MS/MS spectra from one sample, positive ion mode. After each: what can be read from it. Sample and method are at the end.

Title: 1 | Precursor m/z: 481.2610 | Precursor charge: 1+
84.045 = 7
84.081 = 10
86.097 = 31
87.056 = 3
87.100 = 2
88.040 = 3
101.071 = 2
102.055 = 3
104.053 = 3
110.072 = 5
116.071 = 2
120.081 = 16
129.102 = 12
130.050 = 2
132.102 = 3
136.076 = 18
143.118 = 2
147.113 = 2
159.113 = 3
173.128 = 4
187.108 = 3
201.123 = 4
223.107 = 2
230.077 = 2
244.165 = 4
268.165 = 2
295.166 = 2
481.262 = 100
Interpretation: Best ion formula, uncertain: C21H38N4NaO7+. Another ion of the same compound would help confirm this. Confidence 0.57. Elutes at 4.1 min.
Peaks: 481.262 = C21H38N4NaO7+ precursor; 295.166 = C15H23N2O4+; 268.165 = C13H22N3O3+; 244.165 = C11H22N3O3+; 230.077 = C8H12N3O5+; 223.107 = C11H15N2O3+; 201.123 = C9H17N2O3+; 187.108 = C8H15N2O3+; 173.128 = C8H17N2O2+; 159.113 = C7H15N2O2+; 147.113 = C6H15N2O2+; 143.118 = C7H15N2O+; 136.076 = C8H10NO+; 132.102 = C6H14NO2+; 130.050 = C5H8NO3+; 129.102 = C6H13N2O+; 116.071 = C5H10NO2+; 110.072 = C5H8N3+; 102.055 = C4H8NO2+; 101.071 = C4H9N2O+; 88.040 = C3H6NO2+; 87.056 = C3H7N2O+; 86.097 = C5H12N+; 84.081 = C5H10N+; 84.045 = C4H6NO+

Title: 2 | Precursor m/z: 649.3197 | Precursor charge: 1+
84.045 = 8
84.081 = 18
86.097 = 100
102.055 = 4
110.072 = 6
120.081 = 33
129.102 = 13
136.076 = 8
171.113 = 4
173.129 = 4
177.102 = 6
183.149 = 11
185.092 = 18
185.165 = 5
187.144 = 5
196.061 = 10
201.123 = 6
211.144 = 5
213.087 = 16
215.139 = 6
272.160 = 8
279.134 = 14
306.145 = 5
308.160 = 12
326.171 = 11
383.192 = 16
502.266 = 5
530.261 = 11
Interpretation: Small ions: 136.076 C8H10NO+, 129.102 C6H13N2O+, 110.072 C5H8N3+. No confident formula. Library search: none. Elutes at 4.6 min.

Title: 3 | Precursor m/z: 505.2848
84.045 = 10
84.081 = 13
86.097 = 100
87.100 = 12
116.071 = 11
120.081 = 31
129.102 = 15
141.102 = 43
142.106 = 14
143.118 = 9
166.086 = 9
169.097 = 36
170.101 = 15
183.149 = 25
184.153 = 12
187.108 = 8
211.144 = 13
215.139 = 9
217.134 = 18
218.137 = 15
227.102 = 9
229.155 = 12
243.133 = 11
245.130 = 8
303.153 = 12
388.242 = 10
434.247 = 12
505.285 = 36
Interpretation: Small ions: 169.097 C8H13N2O2+, 143.118 C7H15N2O+, 141.102 C7H13N2O+, 129.102 C6H13N2O+, 116.071 C5H10NO2+, 86.097 C5H12N+. No confident formula. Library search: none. Elutes at 4.7 min.

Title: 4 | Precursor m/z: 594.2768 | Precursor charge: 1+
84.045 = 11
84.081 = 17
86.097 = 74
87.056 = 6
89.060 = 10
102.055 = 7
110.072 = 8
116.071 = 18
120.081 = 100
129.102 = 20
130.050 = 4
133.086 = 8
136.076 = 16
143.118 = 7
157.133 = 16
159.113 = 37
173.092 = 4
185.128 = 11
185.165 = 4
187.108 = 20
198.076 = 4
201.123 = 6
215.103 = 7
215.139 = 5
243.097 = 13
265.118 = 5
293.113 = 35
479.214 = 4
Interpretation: Small ions: 159.113 C7H15N2O2+, 157.133 C8H17N2O+, 143.118 C7H15N2O+, 136.076 C8H10NO+, 133.086 C6H13O3+, 129.102 C6H13N2O+, 116.071 C5H10NO2+, 110.072 C5H8N3+, 102.055 C4H8NO2+, 89.060 C4H9O2+, 87.056 C3H7N2O+, 86.097 C5H12N+, 84.081 C5H10N+, 84.045 C4H6NO+. No confident formula. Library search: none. Elutes at 4.0 min.

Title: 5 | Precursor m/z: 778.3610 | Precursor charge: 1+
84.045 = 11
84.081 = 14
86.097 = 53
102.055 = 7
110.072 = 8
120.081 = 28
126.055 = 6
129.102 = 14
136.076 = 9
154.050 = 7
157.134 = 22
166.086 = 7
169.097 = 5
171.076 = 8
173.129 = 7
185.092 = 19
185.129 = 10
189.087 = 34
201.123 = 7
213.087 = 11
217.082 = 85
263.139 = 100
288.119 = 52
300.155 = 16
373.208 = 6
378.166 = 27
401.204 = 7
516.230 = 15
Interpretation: Small ions: 173.129 C8H17N2O2+, 171.076 C7H11N2O3+, 169.097 C8H13N2O2+, 157.134 C8H17N2O+, 154.050 C7H8NO3+, 136.076 C8H10NO+, 129.102 C6H13N2O+, 126.055 C6H8NO2+, 110.072 C5H8N3+, 102.055 C4H8NO2+. No confident formula. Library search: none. Elutes at 4.9 min.

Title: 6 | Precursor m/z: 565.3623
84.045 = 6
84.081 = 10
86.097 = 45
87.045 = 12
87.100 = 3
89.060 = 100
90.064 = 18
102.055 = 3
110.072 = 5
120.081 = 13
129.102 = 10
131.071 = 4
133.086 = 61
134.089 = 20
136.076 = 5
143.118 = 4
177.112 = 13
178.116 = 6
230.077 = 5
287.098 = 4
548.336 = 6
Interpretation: Best ion formula, uncertain: C24H54NO13+. The selected precursor is its M+1 isotope peak. Confidence 0.82. Elutes at 4.4 min.

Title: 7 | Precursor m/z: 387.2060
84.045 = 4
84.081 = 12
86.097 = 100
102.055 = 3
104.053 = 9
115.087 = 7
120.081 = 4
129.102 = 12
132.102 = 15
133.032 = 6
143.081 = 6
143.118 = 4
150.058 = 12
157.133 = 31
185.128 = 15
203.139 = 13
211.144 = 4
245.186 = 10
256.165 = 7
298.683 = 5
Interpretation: Small ions: 157.133 C8H17N2O+, 143.081 C6H11N2O2+, 132.102 C6H14NO2+, 129.102 C6H13N2O+, 115.087 C5H11N2O+, 86.097 C5H12N+. Tentative formulas, best first: C17H31N4O4S+ 0.33. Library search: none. Elutes at 4.1 min.

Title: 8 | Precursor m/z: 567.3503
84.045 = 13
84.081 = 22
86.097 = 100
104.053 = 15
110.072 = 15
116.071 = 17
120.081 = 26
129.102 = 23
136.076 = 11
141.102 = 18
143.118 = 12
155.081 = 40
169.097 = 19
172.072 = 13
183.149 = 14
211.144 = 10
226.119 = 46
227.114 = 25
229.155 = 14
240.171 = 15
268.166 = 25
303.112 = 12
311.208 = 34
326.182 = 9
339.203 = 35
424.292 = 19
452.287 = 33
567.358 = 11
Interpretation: C27H47N6O7+; most likely C27H46N6O7 as [M+H]+. No structure assigned. Class: Polypeptides. Confidence 0.83. Elutes at 4.6 min.
Peaks: 452.287 = C22H38N5O5+; 424.292 = C21H38N5O4+; 339.203 = C16H27N4O4+; 326.182 = C14H24N5O4+; 311.208 = C15H27N4O3+; 303.112 = C17H13N5O+•; 268.166 = C13H22N3O3+; 240.171 = C12H22N3O2+; 229.155 = C11H21N2O3+; 227.114 = C9H15N4O3+; 226.119 = C10H16N3O3+; 211.144 = C11H19N2O2+; 183.149 = C10H19N2O+; 172.072 = C6H10N3O3+; 169.097 = C8H13N2O2+; 155.081 = C7H11N2O2+; 143.118 = C7H15N2O+; 141.102 = C7H13N2O+; 136.076 = C8H10NO+; 129.102 = C6H13N2O+; 116.071 = C5H10NO2+; 110.072 = C5H8N3+; 86.097 = C5H12N+; 84.081 = C5H10N+; 84.045 = C4H6NO+

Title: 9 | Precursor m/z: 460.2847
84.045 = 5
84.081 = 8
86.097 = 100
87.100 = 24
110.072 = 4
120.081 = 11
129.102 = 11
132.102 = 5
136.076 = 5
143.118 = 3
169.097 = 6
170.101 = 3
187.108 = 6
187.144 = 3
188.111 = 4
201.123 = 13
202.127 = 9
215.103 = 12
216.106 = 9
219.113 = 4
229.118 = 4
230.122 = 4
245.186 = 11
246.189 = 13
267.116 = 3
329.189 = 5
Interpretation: C21H39N4O7+; most likely C21H38N4O7 as [M+H]+. No structure assigned. The selected precursor is its M+1 isotope peak. Confidence 0.84. Elutes at 4.7 min.

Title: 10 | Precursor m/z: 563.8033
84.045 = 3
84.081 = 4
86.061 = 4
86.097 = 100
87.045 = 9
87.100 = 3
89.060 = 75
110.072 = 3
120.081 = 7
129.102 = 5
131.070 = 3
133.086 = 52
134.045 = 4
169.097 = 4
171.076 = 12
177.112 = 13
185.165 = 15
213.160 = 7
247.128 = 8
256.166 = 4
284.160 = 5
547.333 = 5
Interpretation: Small ions: 171.076 C7H11N2O3+, 133.086 C6H13O3+, 89.060 C4H9O2+, 87.045 C4H7O2+, 86.097 C5H12N+. No confident formula. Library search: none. Elutes at 4.4 min.

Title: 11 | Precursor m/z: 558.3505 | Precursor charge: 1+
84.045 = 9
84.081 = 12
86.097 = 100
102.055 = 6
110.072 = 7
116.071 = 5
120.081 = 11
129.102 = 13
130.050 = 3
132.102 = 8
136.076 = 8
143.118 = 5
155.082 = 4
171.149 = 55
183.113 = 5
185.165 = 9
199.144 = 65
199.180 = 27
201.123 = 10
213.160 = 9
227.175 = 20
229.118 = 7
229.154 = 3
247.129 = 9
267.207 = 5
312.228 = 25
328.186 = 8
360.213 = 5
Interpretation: Small ions: 171.149 C9H19N2O+, 136.076 C8H10NO+, 132.102 C6H14NO2+, 129.102 C6H13N2O+, 110.072 C5H8N3+, 102.055 C4H8NO2+, 86.097 C5H12N+. No confident formula. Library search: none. Elutes at 4.4 min.

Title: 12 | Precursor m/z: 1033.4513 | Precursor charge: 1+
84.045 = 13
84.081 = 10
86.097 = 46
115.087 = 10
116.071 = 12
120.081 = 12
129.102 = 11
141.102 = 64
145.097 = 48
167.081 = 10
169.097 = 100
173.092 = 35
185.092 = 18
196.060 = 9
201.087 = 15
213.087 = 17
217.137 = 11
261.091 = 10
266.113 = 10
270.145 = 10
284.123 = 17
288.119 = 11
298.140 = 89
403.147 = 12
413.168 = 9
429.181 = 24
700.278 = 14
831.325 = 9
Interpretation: Small ions: 173.092 C7H13N2O3+, 169.097 C8H13N2O2+, 167.081 C8H11N2O2+, 145.097 C6H13N2O2+, 141.102 C7H13N2O+, 129.102 C6H13N2O+, 116.071 C5H10NO2+, 115.087 C5H11N2O+, 86.097 C5H12N+. No confident formula. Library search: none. Elutes at 4.4 min.

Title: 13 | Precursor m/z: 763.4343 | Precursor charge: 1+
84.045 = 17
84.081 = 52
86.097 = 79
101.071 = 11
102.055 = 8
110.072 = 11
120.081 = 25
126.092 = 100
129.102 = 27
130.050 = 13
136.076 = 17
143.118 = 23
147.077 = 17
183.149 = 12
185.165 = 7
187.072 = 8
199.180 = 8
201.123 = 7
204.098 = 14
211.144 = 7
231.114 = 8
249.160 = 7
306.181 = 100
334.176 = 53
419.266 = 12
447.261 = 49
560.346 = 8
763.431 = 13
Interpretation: Small ions: 147.077 C5H11N2O3+, 143.118 C7H15N2O+, 136.076 C8H10NO+, 130.050 C5H8NO3+, 129.102 C6H13N2O+, 126.092 C7H12NO+, 110.072 C5H8N3+, 102.055 C4H8NO2+, 101.071 C4H9N2O+. No confident formula. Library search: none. Elutes at 4.3 min.

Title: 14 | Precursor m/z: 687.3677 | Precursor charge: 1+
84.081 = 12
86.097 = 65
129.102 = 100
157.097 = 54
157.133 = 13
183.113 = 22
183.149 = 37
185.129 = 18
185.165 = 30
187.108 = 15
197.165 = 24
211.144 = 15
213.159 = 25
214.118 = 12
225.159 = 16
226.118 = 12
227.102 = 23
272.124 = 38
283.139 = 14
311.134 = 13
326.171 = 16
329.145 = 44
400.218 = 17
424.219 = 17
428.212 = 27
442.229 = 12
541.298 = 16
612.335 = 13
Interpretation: Small ions: 157.133 C8H17N2O+, 157.097 C7H13N2O2+, 129.102 C6H13N2O+, 86.097 C5H12N+, 84.081 C5H10N+. No confident formula. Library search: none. Elutes at 4.0 min.

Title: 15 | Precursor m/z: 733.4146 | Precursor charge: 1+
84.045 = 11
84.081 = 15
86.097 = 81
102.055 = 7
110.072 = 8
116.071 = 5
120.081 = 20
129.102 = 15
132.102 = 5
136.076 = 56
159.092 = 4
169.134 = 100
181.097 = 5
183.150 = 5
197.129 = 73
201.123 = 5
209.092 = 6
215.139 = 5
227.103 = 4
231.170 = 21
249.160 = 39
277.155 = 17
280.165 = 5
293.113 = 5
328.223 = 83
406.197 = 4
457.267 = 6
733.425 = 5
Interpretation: Small ions: 169.134 C9H17N2O+, 136.076 C8H10NO+, 129.102 C6H13N2O+, 110.072 C5H8N3+, 102.055 C4H8NO2+. No confident formula. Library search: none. Elutes at 5.0 min.

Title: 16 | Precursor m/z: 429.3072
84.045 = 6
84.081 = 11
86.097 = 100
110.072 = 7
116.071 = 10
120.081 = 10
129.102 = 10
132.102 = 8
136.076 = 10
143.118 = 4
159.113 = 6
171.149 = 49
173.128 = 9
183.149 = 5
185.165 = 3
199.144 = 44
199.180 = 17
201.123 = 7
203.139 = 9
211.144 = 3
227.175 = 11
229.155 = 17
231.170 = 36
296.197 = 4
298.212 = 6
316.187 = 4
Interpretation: C21H41N4O5+; most likely C21H40N4O5 as [M+H]+. No structure assigned. Confidence 0.90. Elutes at 4.4 min.
Peaks: 316.187 = C14H26N3O5+; 231.170 = C11H23N2O3+; 229.155 = C11H21N2O3+; 227.175 = C12H23N2O2+; 203.139 = C9H19N2O3+; 201.123 = C9H17N2O3+; 199.180 = C11H23N2O+; 199.144 = C10H19N2O2+; 183.149 = C10H19N2O+; 173.128 = C8H17N2O2+; 171.149 = C9H19N2O+; 159.113 = C7H15N2O2+; 143.118 = C7H15N2O+; 136.076 = C8H10NO+; 132.102 = C6H14NO2+; 129.102 = C6H13N2O+; 116.071 = C5H10NO2+; 110.072 = C5H8N3+; 86.097 = C5H12N+; 84.081 = C5H10N+; 84.045 = C4H6NO+

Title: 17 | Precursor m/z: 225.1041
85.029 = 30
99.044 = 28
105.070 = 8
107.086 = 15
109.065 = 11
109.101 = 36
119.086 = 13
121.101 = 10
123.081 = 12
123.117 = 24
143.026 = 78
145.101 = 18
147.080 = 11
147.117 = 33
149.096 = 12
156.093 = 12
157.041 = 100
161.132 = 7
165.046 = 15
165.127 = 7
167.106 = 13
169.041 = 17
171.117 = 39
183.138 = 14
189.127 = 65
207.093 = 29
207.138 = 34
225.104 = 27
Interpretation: C13H18ClO+; most likely C13H17ClO as [M+H]+. No structure assigned. Confidence 0.89. Elutes at 5.1 min.
Peaks: 225.104 = C13H18ClO+ precursor; 207.093 = C13H16Cl+ loss of H2O; 189.127 = C13H17O+ loss of HCl; 171.117 = C13H15+ loss of H3ClO; 169.041 = C9H10ClO+ loss of C4H8; 165.127 = C11H17O+ loss of C2HCl; 165.046 = C10H10Cl+ loss of C3H8O; 161.132 = C12H17+ loss of CHClO; 157.041 = C8H10ClO+ loss of C5H8; 149.096 = C10H13O+ loss of C3H5Cl; 147.117 = C11H15+ loss of C2H3ClO; 147.080 = C10H11O+ loss of C3H7Cl; 145.101 = C11H13+ loss of C2H5ClO; 143.026 = C7H8ClO+ loss of C6H10; 123.117 = C9H15+; 123.081 = C8H11O+; 121.101 = C9H13+; 119.086 = C9H11+; 109.101 = C8H13+; 109.065 = C7H9O+; 107.086 = C8H11+; 105.070 = C8H9+

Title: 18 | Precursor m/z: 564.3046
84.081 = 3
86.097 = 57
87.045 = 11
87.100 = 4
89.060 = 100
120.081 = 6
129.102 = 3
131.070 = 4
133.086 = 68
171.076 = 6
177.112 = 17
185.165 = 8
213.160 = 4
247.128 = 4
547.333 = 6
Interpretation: Small ions: 171.076 C7H11N2O3+, 133.086 C6H13O3+, 89.060 C4H9O2+, 87.045 C4H7O2+, 86.097 C5H12N+. No confident formula. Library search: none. Elutes at 4.4 min.

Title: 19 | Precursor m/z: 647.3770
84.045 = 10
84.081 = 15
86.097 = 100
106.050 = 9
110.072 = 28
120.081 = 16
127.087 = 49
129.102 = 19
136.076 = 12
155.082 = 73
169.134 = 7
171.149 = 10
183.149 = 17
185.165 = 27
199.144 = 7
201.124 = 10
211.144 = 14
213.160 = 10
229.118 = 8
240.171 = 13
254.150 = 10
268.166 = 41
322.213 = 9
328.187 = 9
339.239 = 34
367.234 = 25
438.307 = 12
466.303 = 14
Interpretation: Small ions: 171.149 C9H19N2O+, 169.134 C9H17N2O+, 155.082 C7H11N2O2+, 136.076 C8H10NO+, 129.102 C6H13N2O+, 127.087 C6H11N2O+, 110.072 C5H8N3+, 106.050 C3H8NO3+, 86.097 C5H12N+. No confident formula. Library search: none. Elutes at 4.8 min.

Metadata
Study organism: Lingulodinium
MS platform: Q Exactive
Preparation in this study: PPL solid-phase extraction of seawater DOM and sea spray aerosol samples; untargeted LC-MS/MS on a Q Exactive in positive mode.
Material: seawater dissolved organic matter (PPL extracted)
Method: positive mode
Setting: coastal pier, red tide bloom
Data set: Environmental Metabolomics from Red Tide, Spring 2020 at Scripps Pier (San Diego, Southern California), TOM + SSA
